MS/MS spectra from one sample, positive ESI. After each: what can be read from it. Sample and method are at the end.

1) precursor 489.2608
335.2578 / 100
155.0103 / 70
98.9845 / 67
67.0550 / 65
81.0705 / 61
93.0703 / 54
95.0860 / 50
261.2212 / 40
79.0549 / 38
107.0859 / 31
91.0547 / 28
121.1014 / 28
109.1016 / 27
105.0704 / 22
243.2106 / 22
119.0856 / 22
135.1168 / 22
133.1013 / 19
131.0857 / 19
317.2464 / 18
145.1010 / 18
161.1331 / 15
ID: Ion formula probably C24H42O8P+. Confidence 0.52. Energy setting: 27.5.
Peak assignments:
- m/z 67.0550 C5H7+
- m/z 79.0549 C6H7+
- m/z 81.0705 C6H9+
- m/z 91.0547 C7H7+
- m/z 93.0703 C7H9+
- m/z 95.0860 C7H11+
- m/z 98.9845 H4O4P+
- m/z 105.0704 C8H9+
- m/z 107.0859 C8H11+
- m/z 109.1016 C8H13+
- m/z 119.0856 C9H11+
- m/z 121.1014 C9H13+
- m/z 131.0857 C10H11+
- m/z 133.1013 C10H13+
- m/z 135.1168 C10H15+
- m/z 145.1010 C11H13+
- m/z 155.0103 C3H8O5P+
- m/z 161.1331 C12H17+
- m/z 243.2106 C18H27+
- m/z 261.2212 C18H29O+
- m/z 317.2464 C21H33O2+ loss of C3H9O6P
- m/z 335.2578 C21H35O3+ loss of C3H7O5P

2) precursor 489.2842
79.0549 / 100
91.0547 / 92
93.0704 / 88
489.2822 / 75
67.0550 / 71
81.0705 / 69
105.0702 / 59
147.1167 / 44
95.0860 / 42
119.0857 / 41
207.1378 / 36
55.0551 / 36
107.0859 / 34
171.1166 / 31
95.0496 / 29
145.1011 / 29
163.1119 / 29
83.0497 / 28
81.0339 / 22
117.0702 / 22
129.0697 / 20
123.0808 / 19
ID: Ion formula probably C28H41O7+. Confidence 0.81. Energy setting: 27.5.
Peak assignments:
- m/z 55.0551 C4H7+
- m/z 67.0550 C5H7+
- m/z 79.0549 C6H7+
- m/z 81.0339 C5H5O+
- m/z 81.0705 C6H9+
- m/z 83.0497 C5H7O+
- m/z 91.0547 C7H7+
- m/z 93.0704 C7H9+
- m/z 95.0496 C6H7O+
- m/z 95.0860 C7H11+
- m/z 105.0702 C8H9+
- m/z 107.0859 C8H11+
- m/z 117.0702 C9H9+
- m/z 119.0857 C9H11+
- m/z 123.0808 C8H11O+
- m/z 129.0697 C10H9+
- m/z 145.1011 C11H13+
- m/z 147.1167 C11H15+
- m/z 163.1119 C11H15O+
- m/z 171.1166 C13H15+
- m/z 207.1378 C13H19O2+
- m/z 489.2822 C28H41O7+ (precursor)

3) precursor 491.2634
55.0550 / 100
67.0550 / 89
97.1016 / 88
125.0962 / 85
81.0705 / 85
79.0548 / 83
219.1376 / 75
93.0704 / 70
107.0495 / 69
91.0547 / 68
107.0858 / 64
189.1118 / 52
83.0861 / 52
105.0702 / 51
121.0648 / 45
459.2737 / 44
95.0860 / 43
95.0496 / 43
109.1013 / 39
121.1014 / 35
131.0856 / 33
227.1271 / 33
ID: Low-mass fragments fit 131.0856 C10H11+, 125.0962 C8H13O+, 121.1014 C9H13+, 121.0648 C8H9O+, 109.1013 C8H13+, 107.0858 C8H11+, 107.0495 C7H7O+, 105.0702 C8H9+, 97.1016 C7H13+, 95.0860 C7H11+, 95.0496 C6H7O+, 93.0704 C7H9+, 91.0547 C7H7+, 83.0861 C6H11+, 81.0705 C6H9+. Possible markers: 91.0547 (benzyl or tropylium). No formula scored well. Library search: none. Energy setting: 27.5.

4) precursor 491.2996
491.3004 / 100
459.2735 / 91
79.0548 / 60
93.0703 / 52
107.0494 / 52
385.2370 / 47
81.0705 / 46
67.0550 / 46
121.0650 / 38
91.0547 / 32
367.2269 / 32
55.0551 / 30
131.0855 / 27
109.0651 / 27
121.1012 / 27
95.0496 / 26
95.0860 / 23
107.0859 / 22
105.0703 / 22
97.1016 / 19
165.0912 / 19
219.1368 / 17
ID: Ion formula probably C28H43O7+. Confidence 0.56. Energy setting: 27.5.
Peak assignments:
- m/z 55.0551 C4H7+
- m/z 67.0550 C5H7+
- m/z 79.0548 C6H7+
- m/z 81.0705 C6H9+
- m/z 91.0547 C7H7+
- m/z 93.0703 C7H9+
- m/z 95.0496 C6H7O+
- m/z 95.0860 C7H11+
- m/z 97.1016 C7H13+
- m/z 105.0703 C8H9+
- m/z 107.0494 C7H7O+
- m/z 107.0859 C8H11+
- m/z 109.0651 C7H9O+
- m/z 121.0650 C8H9O+
- m/z 121.1012 C9H13+
- m/z 131.0855 C10H11+
- m/z 165.0912 C10H13O2+
- m/z 385.2370 C24H33O4+ loss of C4H10O3
- m/z 459.2735 C27H39O6+ loss of CH4O
- m/z 491.3004 C28H43O7+ (precursor)

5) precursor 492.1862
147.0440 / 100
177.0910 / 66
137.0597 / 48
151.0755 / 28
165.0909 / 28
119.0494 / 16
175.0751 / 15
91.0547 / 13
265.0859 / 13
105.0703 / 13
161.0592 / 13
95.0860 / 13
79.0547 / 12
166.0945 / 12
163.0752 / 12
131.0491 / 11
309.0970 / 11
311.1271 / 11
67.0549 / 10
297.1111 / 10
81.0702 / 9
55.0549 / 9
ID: Ion formula probably C24H30NO10+. Confidence 0.55. Energy setting: 27.5.
Peak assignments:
- m/z 55.0549 C4H7+
- m/z 67.0549 C5H7+
- m/z 79.0547 C6H7+
- m/z 81.0702 C6H9+
- m/z 91.0547 C7H7+
- m/z 95.0860 C7H11+
- m/z 105.0703 C8H9+
- m/z 119.0494 C8H7O+
- m/z 131.0491 C9H7O+
- m/z 137.0597 C8H9O2+
- m/z 147.0440 C9H7O2+
- m/z 151.0755 C9H11O2+
- m/z 161.0592 C10H9O2+
- m/z 163.0752 C10H11O2+
- m/z 165.0909 C10H13O2+
- m/z 175.0751 C11H11O2+
- m/z 177.0910 C11H13O2+
- m/z 265.0859 C17H13O3+
- m/z 297.1111 C18H17O4+ loss of C6H13NO6
- m/z 309.0970 C15H17O7+ loss of C9H13NO3
- m/z 311.1271 C19H19O4+ loss of C5H11NO6

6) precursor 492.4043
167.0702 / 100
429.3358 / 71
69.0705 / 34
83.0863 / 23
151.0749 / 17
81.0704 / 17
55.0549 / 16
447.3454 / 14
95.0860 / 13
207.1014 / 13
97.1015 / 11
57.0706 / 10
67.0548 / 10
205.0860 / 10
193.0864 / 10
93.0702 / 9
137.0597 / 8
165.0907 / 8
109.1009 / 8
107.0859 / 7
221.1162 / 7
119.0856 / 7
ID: Likely formula C30H50O4 ([M+NH4]+, ion C30H54NO4+). Confidence 0.74. Energy setting: 27.5.
Peak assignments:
- m/z 55.0549 C4H7+
- m/z 57.0706 C4H9+
- m/z 67.0548 C5H7+
- m/z 69.0705 C5H9+
- m/z 81.0704 C6H9+
- m/z 83.0863 C6H11+
- m/z 93.0702 C7H9+
- m/z 95.0860 C7H11+
- m/z 97.1015 C7H13+
- m/z 107.0859 C8H11+
- m/z 109.1009 C8H13+
- m/z 119.0856 C9H11+
- m/z 137.0597 C8H9O2+
- m/z 151.0749 C9H11O2+
- m/z 165.0907 C10H13O2+
- m/z 167.0702 C9H11O3+
- m/z 193.0864 C11H13O3+
- m/z 205.0860 C12H13O3+
- m/z 207.1014 C12H15O3+
- m/z 429.3358 C28H45O3+ loss of C2H9NO
- m/z 447.3454 C28H47O4+ loss of C2H7N

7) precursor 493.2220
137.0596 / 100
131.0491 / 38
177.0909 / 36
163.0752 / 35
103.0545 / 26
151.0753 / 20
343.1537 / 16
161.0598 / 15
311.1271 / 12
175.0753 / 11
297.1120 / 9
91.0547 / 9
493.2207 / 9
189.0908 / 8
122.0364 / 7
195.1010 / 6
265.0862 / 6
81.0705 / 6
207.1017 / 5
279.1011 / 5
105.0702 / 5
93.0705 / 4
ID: Ion formula probably C29H33O7+. Confidence 0.63. Energy setting: 27.5.
Peak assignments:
- m/z 81.0705 C6H9+
- m/z 91.0547 C7H7+
- m/z 93.0705 C7H9+
- m/z 103.0545 C8H7+
- m/z 105.0702 C8H9+
- m/z 131.0491 C9H7O+
- m/z 137.0596 C8H9O2+
- m/z 151.0753 C9H11O2+
- m/z 161.0598 C10H9O2+
- m/z 163.0752 C10H11O2+
- m/z 175.0753 C11H11O2+
- m/z 177.0909 C11H13O2+
- m/z 189.0908 C12H13O2+
- m/z 195.1010 C11H15O3+
- m/z 207.1017 C12H15O3+
- m/z 265.0862 C17H13O3+
- m/z 279.1011 C18H15O3+
- m/z 297.1120 C18H17O4+ loss of C11H16O3
- m/z 311.1271 C19H19O4+ loss of C10H14O3
- m/z 343.1537 C20H23O5+ loss of C9H10O2
- m/z 493.2207 C29H33O7+ (precursor)

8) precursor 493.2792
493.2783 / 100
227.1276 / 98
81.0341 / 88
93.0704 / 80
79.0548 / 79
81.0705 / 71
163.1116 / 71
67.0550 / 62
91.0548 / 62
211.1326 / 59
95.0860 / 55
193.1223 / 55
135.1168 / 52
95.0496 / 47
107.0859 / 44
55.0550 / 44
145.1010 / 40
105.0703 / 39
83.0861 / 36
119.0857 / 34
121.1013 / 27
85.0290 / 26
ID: Ion formula probably C27H41O8+. Confidence 0.81. Energy setting: 27.5.
Peak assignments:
- m/z 55.0550 C4H7+
- m/z 67.0550 C5H7+
- m/z 79.0548 C6H7+
- m/z 81.0341 C5H5O+
- m/z 81.0705 C6H9+
- m/z 83.0861 C6H11+
- m/z 85.0290 C4H5O2+
- m/z 91.0548 C7H7+
- m/z 93.0704 C7H9+
- m/z 95.0496 C6H7O+
- m/z 95.0860 C7H11+
- m/z 105.0703 C8H9+
- m/z 107.0859 C8H11+
- m/z 119.0857 C9H11+
- m/z 121.1013 C9H13+
- m/z 135.1168 C10H15+
- m/z 145.1010 C11H13+
- m/z 163.1116 C11H15O+
- m/z 193.1223 C12H17O2+
- m/z 211.1326 C12H19O3+
- m/z 227.1276 C12H19O4+
- m/z 493.2783 C27H41O8+ (precursor)

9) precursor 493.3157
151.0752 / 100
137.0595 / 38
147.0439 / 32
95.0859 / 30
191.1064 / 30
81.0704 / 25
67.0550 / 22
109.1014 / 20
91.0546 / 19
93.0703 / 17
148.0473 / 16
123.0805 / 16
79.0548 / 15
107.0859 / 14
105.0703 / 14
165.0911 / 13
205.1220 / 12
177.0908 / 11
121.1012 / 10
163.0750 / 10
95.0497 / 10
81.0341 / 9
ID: Ion formula probably C28H45O7+. Confidence 0.88. Energy setting: 27.5.
Peak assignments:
- m/z 67.0550 C5H7+
- m/z 79.0548 C6H7+
- m/z 81.0341 C5H5O+
- m/z 81.0704 C6H9+
- m/z 91.0546 C7H7+
- m/z 93.0703 C7H9+
- m/z 95.0497 C6H7O+
- m/z 95.0859 C7H11+
- m/z 105.0703 C8H9+
- m/z 107.0859 C8H11+
- m/z 109.1014 C8H13+
- m/z 121.1012 C9H13+
- m/z 123.0805 C8H11O+
- m/z 137.0595 C8H9O2+
- m/z 147.0439 C9H7O2+
- m/z 151.0752 C9H11O2+
- m/z 163.0750 C10H11O2+
- m/z 165.0911 C10H13O2+
- m/z 177.0908 C11H13O2+
- m/z 191.1064 C12H15O2+
- m/z 205.1220 C13H17O2+

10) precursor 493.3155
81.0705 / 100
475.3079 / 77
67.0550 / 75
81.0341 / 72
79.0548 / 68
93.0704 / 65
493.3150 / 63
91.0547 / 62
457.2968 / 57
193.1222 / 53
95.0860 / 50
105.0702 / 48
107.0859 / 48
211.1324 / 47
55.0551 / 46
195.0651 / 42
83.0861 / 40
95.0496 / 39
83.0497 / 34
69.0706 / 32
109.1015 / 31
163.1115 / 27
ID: Ion formula probably C28H45O7+. Confidence 0.78. Energy setting: 27.5.
Peak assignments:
- m/z 55.0551 C4H7+
- m/z 67.0550 C5H7+
- m/z 69.0706 C5H9+
- m/z 79.0548 C6H7+
- m/z 81.0341 C5H5O+
- m/z 81.0705 C6H9+
- m/z 83.0497 C5H7O+
- m/z 83.0861 C6H11+
- m/z 91.0547 C7H7+
- m/z 93.0704 C7H9+
- m/z 95.0496 C6H7O+
- m/z 95.0860 C7H11+
- m/z 105.0702 C8H9+
- m/z 107.0859 C8H11+
- m/z 109.1015 C8H13+
- m/z 163.1115 C11H15O+
- m/z 193.1222 C12H17O2+
- m/z 195.0651 C10H11O4+
- m/z 211.1324 C12H19O3+
- m/z 493.3150 C28H45O7+ (precursor)

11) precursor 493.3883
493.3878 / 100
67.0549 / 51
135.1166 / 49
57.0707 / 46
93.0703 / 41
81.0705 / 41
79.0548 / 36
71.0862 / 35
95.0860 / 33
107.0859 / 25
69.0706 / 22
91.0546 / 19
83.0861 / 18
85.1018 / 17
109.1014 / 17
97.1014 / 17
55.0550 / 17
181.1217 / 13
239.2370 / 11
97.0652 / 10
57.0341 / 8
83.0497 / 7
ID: Ion formula probably C30H53O5+. Energy setting: 27.5.
Peak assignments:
- m/z 55.0550 C4H7+
- m/z 57.0341 C3H5O+
- m/z 57.0707 C4H9+
- m/z 67.0549 C5H7+
- m/z 69.0706 C5H9+
- m/z 71.0862 C5H11+
- m/z 79.0548 C6H7+
- m/z 81.0705 C6H9+
- m/z 83.0497 C5H7O+
- m/z 83.0861 C6H11+
- m/z 85.1018 C6H13+
- m/z 91.0546 C7H7+
- m/z 93.0703 C7H9+
- m/z 95.0860 C7H11+
- m/z 97.0652 C6H9O+
- m/z 97.1014 C7H13+
- m/z 107.0859 C8H11+
- m/z 109.1014 C8H13+
- m/z 135.1166 C10H15+
- m/z 181.1217 C11H17O2+
- m/z 239.2370 C16H31O+
- m/z 493.3878 C30H53O5+ (precursor)

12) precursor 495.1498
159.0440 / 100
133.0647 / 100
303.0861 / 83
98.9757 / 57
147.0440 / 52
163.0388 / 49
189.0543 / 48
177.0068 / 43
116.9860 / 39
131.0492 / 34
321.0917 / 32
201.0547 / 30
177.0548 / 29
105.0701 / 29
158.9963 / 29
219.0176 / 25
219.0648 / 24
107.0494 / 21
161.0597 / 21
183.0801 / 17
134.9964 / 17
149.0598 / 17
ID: Ion formula probably C23H27O12+. Confidence 0.78. Energy setting: 27.5.
Peak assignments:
- m/z 105.0701 C8H9+
- m/z 107.0494 C7H7O+
- m/z 131.0492 C9H7O+
- m/z 133.0647 C9H9O+
- m/z 147.0440 C9H7O2+
- m/z 149.0598 C9H9O2+
- m/z 159.0440 C10H7O2+
- m/z 161.0597 C10H9O2+
- m/z 163.0388 C9H7O3+
- m/z 177.0548 C10H9O3+
- m/z 183.0801 C13H11O+
- m/z 189.0543 C11H9O3+
- m/z 201.0547 C12H9O3+
- m/z 219.0648 C12H11O4+
- m/z 303.0861 C16H15O6+ loss of C7H12O6

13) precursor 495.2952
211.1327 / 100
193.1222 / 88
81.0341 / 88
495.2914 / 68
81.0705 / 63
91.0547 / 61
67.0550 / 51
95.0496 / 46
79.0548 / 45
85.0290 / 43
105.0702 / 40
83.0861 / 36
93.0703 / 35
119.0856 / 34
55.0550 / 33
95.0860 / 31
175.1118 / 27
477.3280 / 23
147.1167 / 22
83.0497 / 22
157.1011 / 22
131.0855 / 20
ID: Low-mass fragments fit 157.1011 C12H13+, 147.1167 C11H15+, 131.0855 C10H11+, 119.0856 C9H11+, 105.0702 C8H9+, 95.0860 C7H11+, 95.0496 C6H7O+, 93.0703 C7H9+, 91.0547 C7H7+, 85.0290 C4H5O2+, 83.0861 C6H11+, 83.0497 C5H7O+, 81.0705 C6H9+, 79.0548 C6H7+. Possible markers: 91.0547 (benzyl or tropylium). No formula scored well. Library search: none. Energy setting: 27.5.

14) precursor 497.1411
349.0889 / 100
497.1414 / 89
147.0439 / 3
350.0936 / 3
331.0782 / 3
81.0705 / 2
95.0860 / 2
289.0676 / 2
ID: Ion formula probably C24H26NaO10+. Confidence 0.75. Energy setting: 27.5.
Peak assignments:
- m/z 349.0889 C15H18NaO8+ loss of C9H8O2
- m/z 497.1414 C24H26NaO10+ (precursor)

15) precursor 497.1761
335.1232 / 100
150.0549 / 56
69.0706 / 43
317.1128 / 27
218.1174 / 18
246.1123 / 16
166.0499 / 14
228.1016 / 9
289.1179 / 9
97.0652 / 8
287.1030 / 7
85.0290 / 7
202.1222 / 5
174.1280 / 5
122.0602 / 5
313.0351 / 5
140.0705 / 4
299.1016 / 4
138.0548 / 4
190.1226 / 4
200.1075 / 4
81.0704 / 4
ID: Likely formula C22H28N2O11 ([M+H]+, ion C22H29N2O11+). Confidence 0.71. Energy setting: 27.5.
Peak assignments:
- m/z 69.0706 C5H9+
- m/z 85.0290 C4H5O2+
- m/z 97.0652 C6H9O+
- m/z 122.0602 C7H8NO+
- m/z 138.0548 C7H8NO2+
- m/z 140.0705 C7H10NO2+
- m/z 150.0549 C8H8NO2+
- m/z 166.0499 C8H8NO3+
- m/z 174.1280 C12H16N+
- m/z 190.1226 C12H16NO+
- m/z 202.1222 C13H16NO+
- m/z 218.1174 C13H16NO2+
- m/z 228.1016 C14H14NO2+
- m/z 246.1123 C14H16NO3+
- m/z 287.1030 C15H15N2O4+
- m/z 289.1179 C15H17N2O4+
- m/z 299.1016 C16H15N2O4+ loss of C6H14O7
- m/z 317.1128 C16H17N2O5+ loss of C6H12O6
- m/z 335.1232 C16H19N2O6+ loss of C6H10O5

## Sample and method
Study organism: Kadsura longipedunculata
Acquired on: Q Exactive
Study: Reference metabolome of Kadsura longipedunculata, several tissues, redundant spectra removed
